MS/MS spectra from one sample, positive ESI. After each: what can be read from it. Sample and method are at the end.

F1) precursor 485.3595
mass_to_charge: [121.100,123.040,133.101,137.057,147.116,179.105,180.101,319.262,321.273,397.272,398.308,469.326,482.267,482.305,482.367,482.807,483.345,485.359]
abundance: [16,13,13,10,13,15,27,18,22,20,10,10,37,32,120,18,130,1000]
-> By mass alone: 147.116 C11H15+, 121.100 C9H13+. RT = 6.4 min

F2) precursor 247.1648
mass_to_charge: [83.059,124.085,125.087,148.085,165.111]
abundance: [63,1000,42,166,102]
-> Ion formula probably C12H19N6+. RT = 7.8 min.
Annotated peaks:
  83.059 C4H7N2+
  124.085 C6H10N3+
  148.085 C8H10N3+ loss of C4H9N3
  165.111 C8H13N4+ loss of C4H6N2

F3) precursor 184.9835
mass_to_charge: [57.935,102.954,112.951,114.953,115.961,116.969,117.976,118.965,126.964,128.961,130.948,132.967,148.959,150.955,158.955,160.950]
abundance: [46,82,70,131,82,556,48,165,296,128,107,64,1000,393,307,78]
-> Likely inorganic or metal-containing ion. RT = 8.7 min

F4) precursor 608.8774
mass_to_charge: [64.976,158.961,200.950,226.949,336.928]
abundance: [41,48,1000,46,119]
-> Likely inorganic or metal-containing ion. RT = 8.6 min

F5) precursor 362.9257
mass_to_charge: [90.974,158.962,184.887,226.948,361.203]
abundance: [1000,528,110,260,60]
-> Likely inorganic or metal-containing ion. RT = 8.0 min

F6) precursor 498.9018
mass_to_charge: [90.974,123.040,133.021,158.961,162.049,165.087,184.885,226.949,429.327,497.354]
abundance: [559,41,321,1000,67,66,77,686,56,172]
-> Likely inorganic or metal-containing ion. RT = 8.5 min

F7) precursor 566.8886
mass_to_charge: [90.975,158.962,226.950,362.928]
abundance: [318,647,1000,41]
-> Likely inorganic or metal-containing ion. RT = 8.6 min

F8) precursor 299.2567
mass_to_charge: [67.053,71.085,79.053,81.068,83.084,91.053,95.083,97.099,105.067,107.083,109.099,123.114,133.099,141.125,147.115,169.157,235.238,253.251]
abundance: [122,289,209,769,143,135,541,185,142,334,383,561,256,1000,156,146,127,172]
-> [M+H]+ of C18H34O3; best candidate, uncertain: 10-Oxooctadecanoic acid, CCCCCCCCC(=O)CCCCCCCCC(=O)O. Likely class: Fatty Acyls. RT = 6.1 min.
Annotated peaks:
  67.053 C5H7+
  71.085 C5H11+
  79.053 C6H7+
  81.068 C6H9+
  83.084 C6H11+
  91.053 C7H7+
  95.083 C7H11+
  97.099 C7H13+
  107.083 C8H11+
  109.099 C8H13+
  123.114 C9H15+
  133.099 C10H13+
  141.125 C9H17O+
  147.115 C11H15+
  169.157 C11H21O+
  235.238 C17H31+ loss of CH2O2 + H2O
  253.251 C17H33O+ loss of CH2O2
Possible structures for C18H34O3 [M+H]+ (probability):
  10-Oxooctadecanoic acid, CCCCCCCCC(=O)CCCCCCCCC(=O)O (0.65)
  something else (0.35)

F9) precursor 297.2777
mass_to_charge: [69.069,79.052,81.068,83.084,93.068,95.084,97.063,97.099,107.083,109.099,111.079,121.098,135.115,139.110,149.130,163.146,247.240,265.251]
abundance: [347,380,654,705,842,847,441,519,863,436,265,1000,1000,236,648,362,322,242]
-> Ion formula C19H37O2+; adduct and structure open. Likely class: Fatty Acyls. RT = 6.7 min.
Annotated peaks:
  69.069 C5H9+
  79.052 C6H7+
  81.068 C6H9+
  83.084 C6H11+
  93.068 C7H9+
  95.084 C7H11+
  97.063 C6H9O+
  97.099 C7H13+
  107.083 C8H11+
  109.099 C8H13+
  111.079 C7H11O+
  135.115 C10H15+
  139.110 C9H15O+
  149.130 C11H17+
  163.146 C12H19+
  247.240 C18H31+ loss of CH6O2
  265.251 C18H33O+ loss of CH4O

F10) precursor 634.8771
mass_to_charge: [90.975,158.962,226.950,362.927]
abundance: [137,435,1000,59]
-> Likely inorganic or metal-containing ion. RT = 8.6 min

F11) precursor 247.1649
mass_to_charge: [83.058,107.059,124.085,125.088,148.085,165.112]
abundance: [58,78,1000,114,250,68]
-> Ion formula probably C12H19N6+. RT = 7.3 min.
Annotated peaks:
  107.059 C6H7N2+
  124.085 C6H10N3+
  148.085 C8H10N3+ loss of C4H9N3
  165.112 C8H13N4+ loss of C4H6N2

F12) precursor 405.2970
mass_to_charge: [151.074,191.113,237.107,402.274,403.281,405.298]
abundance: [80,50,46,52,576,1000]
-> Tentative formulas, best first: C25H41O4+, score 0.30. RT = 6.7 min

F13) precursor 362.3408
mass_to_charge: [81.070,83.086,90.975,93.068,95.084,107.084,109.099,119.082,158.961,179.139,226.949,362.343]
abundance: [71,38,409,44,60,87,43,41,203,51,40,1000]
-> By mass alone: 93.068 C7H9+, 83.086 C6H11+, 81.070 C6H9+. RT = 7.4 min

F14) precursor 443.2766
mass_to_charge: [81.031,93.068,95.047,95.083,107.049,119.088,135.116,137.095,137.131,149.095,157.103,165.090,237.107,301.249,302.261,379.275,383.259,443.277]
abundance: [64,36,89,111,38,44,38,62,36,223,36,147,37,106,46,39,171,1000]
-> By mass alone: 137.131 C10H17+, 137.095 C9H13O+, 135.116 C10H15+. RT = 7.0 min

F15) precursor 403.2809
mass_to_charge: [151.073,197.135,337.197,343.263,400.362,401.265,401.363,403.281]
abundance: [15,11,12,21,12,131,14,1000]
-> Tentative formulas, best first: C25H39O4+, score 0.12. RT = 6.7 min

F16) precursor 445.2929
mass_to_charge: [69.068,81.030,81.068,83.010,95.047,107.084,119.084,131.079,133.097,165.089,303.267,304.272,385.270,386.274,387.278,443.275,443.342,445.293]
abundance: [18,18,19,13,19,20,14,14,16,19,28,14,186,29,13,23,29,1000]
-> Losses from the precursor: C2H4O2 to 385.270. By mass alone: 131.079 C5H11N2O2+, 119.084 C9H11+, 107.084 C8H11+, 69.068 C5H9+. RT = 7.1 min

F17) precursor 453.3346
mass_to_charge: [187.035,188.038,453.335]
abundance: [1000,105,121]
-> Ion formula probably C28H46NaO3+. RT = 8.3 min.
Annotated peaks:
  187.035 C9H8NaO3+
Possible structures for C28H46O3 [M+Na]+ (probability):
  Cc1c(O)cc2c(c1C=O)OC(C)(CCCC(C)CCCC(C)CCCC(C)C)CC2 (0.11)
  Cc1cc(O)c(C=O)c2c1OC(C)(CCCC(C)CCCC(C)CCCC(C)C)CC2 (0.10)
  CC(=O)c1c(O)ccc2c1OC(C)(CCCC(C)CCCC(C)CCCC(C)C)CC2 (0.06)
  CC(=O)c1cc2c(cc1O)OC(C)(CCCC(C)CCCC(C)CCCC(C)C)CC2 (0.04)
  something else (0.69)

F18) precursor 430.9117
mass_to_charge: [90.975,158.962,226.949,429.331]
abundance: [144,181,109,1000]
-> Likely inorganic or metal-containing ion. A better scan would help confirm this. RT = 8.1 min

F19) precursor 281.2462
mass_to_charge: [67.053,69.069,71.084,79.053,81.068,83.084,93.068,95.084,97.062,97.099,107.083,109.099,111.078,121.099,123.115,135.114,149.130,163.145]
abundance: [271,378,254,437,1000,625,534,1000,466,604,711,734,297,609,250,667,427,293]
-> A weak lead: FA 18:1;O, C18H34O3, [M+H-H2O]+. RT = 6.1 min.
Annotated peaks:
  67.053 C5H7+
  69.069 C5H9+
  71.084 C5H11+
  79.053 C6H7+
  81.068 C6H9+
  83.084 C6H11+
  93.068 C7H9+
  95.084 C7H11+
  97.062 C6H9O+
  107.083 C8H11+
  109.099 C8H13+
  111.078 C7H11O+
  121.099 C9H13+
  123.115 C9H15+
  135.114 C10H15+
  149.130 C11H17+

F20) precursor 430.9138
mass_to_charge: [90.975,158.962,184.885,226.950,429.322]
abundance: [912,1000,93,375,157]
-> Likely inorganic or metal-containing ion. RT = 8.5 min

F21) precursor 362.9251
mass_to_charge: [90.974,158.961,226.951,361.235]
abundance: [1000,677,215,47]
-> Likely inorganic or metal-containing ion. RT = 8.5 min

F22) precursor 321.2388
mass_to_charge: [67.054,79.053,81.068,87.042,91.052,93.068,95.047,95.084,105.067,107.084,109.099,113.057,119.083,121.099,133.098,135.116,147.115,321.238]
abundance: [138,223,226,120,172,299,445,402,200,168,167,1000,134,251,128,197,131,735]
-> [M+Na]+ of C18H34O3; best candidate, uncertain: 10-Oxooctadecanoic acid, CCCCCCCCC(=O)CCCCCCCCC(=O)O. Likely class: Fatty Acyls. This ion alone may not settle the call. RT = 6.2 min.
Annotated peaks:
  67.054 C5H7+
  79.053 C6H7+
  81.068 C6H9+
  91.052 C7H7+
  93.068 C7H9+
  95.047 C6H7O+
  95.084 C7H11+
  107.084 C8H11+
  109.099 C8H13+
  113.057 C6H9O2+
  119.083 C9H11+
  121.099 C9H13+
  135.116 C10H15+
  147.115 C11H15+
  321.238 precursor

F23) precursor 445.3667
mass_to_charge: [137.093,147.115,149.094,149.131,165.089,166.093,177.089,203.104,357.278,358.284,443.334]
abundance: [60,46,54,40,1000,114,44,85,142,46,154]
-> Ion C29H49O3+, likely [M+H]+ of C29H48O3; structure open. RT = 6.4 min.
Annotated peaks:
  147.115 C11H15+
  149.094 C10H13O+
  149.131 C11H17+
  165.089 C10H13O2+
  177.089 C11H13O2+
  203.104 C13H15O2+

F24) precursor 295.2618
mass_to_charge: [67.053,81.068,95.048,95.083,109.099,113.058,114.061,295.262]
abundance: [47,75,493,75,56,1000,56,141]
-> Ion C19H35O2+, likely [M+H]+ of C19H34O2; structure open. RT = 6.3 min.
Annotated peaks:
  67.053 C5H7+
  81.068 C6H9+
  95.048 C6H7O+
  109.099 C8H13+
  113.058 C6H9O2+
  295.262 precursor

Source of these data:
Source: Homo sapiens
Instrument: maXis
This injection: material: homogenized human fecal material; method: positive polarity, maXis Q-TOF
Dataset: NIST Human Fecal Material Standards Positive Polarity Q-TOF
